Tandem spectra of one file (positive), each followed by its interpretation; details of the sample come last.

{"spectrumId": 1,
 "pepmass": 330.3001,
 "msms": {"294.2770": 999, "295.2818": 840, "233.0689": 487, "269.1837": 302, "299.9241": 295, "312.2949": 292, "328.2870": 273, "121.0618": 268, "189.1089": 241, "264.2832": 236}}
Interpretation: Ion formula probably C19H40NO3+. Some main peaks are unassigned, so the spectrum may be mixed. Retention time: 5.1 min.

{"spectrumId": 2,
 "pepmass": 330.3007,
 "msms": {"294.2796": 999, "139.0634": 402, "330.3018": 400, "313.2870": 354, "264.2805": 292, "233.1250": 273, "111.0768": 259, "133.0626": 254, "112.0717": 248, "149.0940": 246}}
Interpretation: Ion formula probably C19H40NO3+. Some main peaks are unassigned, so the spectrum may be mixed. Retention time: 5.1 min.

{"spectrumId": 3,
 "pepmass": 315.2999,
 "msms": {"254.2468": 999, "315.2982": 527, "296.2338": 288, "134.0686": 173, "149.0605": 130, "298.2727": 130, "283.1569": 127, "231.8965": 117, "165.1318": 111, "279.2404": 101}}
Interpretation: Ion formula probably C18H39N2O2+. This scan alone may not settle the call. (p = 0.76). Retention time: 5.2 min.
Peak formulas, by exact mass: 315.2982 C18H39N2O2+ precursor; 298.2727 C18H36NO2+ (NH3 lost); 254.2468 C16H32NO+ (C2H7NO lost)

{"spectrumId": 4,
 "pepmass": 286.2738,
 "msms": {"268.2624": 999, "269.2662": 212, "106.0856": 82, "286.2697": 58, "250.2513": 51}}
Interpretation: Ion C17H36NO2+, likely [M+H]+ of C17H35NO2; structure open. This scan alone may not settle the call. (p = 0.88). Retention time: 5.2 min.
Peak formulas, by exact mass: 268.2624 C17H34NO+ (H2O lost); 250.2513 C17H32N+ (2 H2O lost); 106.0856 C4H12NO2+

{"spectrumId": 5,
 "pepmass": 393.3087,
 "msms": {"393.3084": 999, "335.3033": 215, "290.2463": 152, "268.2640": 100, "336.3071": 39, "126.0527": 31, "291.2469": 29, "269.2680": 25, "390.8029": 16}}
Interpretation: Tentatively Myristamidopropyl betaine, CCCCCCCCCCCCCC(=O)NCCC[N+](C)(C)CC(=O)[O-] or a related isomer (C21H42N2O3, [M+Na]+). (p = 0.51). Retention time: 5.2 min.
Structure candidates for C21H42N2O3 [M+Na]+, most likely first: Myristamidopropyl betaine, CCCCCCCCCCCCCC(=O)NCCC[N+](C)(C)CC(=O)[O-], p=51%; other, p=49%
Peak formulas, by exact mass: 268.2640 C17H34NO+; 126.0527 C4H9NNaO2+

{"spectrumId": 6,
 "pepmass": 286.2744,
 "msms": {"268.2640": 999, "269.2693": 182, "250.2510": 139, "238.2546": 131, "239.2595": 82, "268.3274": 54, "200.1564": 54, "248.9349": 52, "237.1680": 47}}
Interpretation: Tentatively 1-aminoheptadec-3-ene-1,2-diol, CCCCCCCCCCCCCC=CC(O)C(N)O or a related isomer (C17H35NO2, [M+H]+). (p = 0.51). Retention time: 5.3 min.
Peak formulas, by exact mass: 268.2640 C17H34NO+ (H2O lost); 250.2510 C17H32N+ (2 H2O lost); 238.2546 C16H32N+ (CH4O2 lost)

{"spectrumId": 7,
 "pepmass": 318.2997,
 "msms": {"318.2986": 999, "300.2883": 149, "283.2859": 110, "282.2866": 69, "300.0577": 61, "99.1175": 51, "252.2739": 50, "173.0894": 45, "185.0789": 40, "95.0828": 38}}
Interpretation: Ion formula probably C18H40NO3+. Retention time: 5.3 min.

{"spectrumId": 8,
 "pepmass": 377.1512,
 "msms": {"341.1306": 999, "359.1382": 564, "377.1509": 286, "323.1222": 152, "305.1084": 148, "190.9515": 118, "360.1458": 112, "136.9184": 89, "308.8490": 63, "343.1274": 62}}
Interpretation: Ion formula probably C22H21N2O4+. This scan alone may not settle the call. (p = 0.73). Retention time: 5.3 min.
Structure candidates for C22H20N2O4 [M+H]+, most likely first: 2,5-bis(4-methylanilino)terephthalic acid, Cc1ccc(Nc2cc(C(=O)O)c(Nc3ccc(C)cc3)cc2C(=O)O)cc1, p=24%; 2,5-bis(2-methylanilino)terephthalic acid, Cc1ccccc1Nc1cc(C(=O)O)c(Nc2ccccc2C)cc1C(=O)O, p=6%; other, p=70%
Peak formulas, by exact mass: 377.1509 C22H21N2O4+ precursor; 359.1382 C22H19N2O3+ (H2O lost); 341.1306 C22H17N2O2+ (2 H2O lost); 305.1084 C22H13N2+ (H8O4 lost)

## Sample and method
Organism: Homo sapiens
Instrument: maXis
Study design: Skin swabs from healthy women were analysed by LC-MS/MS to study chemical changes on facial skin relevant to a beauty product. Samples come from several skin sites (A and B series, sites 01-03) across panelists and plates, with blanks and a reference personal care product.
Run details: method: C18 reverse phase, ESI positive, maXis; extract: ethanol-water 1:1; material: facial skin swab; clinical group: healthy
Title: Shiseido skin samples
Repository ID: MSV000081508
